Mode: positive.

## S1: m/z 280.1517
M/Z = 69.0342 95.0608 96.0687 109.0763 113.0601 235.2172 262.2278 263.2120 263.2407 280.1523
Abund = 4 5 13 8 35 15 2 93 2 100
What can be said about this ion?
Low-mass fragments fit 113.0601 C6H9O2+, 109.0763 C6H9N2+, 95.0608 C5H7N2+. Elutes at 2.4 min.

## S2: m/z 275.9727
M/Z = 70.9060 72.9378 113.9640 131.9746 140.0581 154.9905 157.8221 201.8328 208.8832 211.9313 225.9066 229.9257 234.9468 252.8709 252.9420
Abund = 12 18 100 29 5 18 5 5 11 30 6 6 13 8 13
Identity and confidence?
Reads as inorganic or metal-containing ion. (p = 0.80). Elutes at 6.0 min.

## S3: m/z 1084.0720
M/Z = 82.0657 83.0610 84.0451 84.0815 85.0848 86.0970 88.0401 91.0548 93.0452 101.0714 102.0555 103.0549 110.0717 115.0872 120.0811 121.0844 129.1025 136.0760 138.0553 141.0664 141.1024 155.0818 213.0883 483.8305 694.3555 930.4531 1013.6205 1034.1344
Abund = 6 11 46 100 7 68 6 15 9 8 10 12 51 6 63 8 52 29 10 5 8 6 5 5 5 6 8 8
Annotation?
Low-mass fragments fit 141.0664 C6H9N2O2+, 138.0553 C7H8NO2+, 120.0811 C8H10N+, 115.0872 C5H11N2O+, 110.0717 C5H8N3+, 103.0549 C8H7+, 102.0555 C4H8NO2+, 101.0714 C4H9N2O+, 93.0452 C5H5N2+, 91.0548 C7H7+, 88.0401 C3H6NO2+, 86.0970 C5H12N+, 84.0815 C5H10N+, 84.0451 C4H6NO+, 83.0610 C4H7N2+, 82.0657 C5H8N+. Elutes at 6.0 min.

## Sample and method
Organism or sample type: Mus musculus
Acquired on: Q Exactive Plus
Preparation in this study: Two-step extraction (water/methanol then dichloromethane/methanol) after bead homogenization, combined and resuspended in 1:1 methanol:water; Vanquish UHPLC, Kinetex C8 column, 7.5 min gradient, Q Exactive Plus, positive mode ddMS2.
Sample: latitude and longitude as deposited: 35.19 N, 97.44 W; health: influenza; material: lung tissue; method: C8 reverse phase, positive polarity, ddMS2, Q Exactive Plus; extract: methanol-water then dichloromethane-methanol; treatment: influenza A virus infection
Title: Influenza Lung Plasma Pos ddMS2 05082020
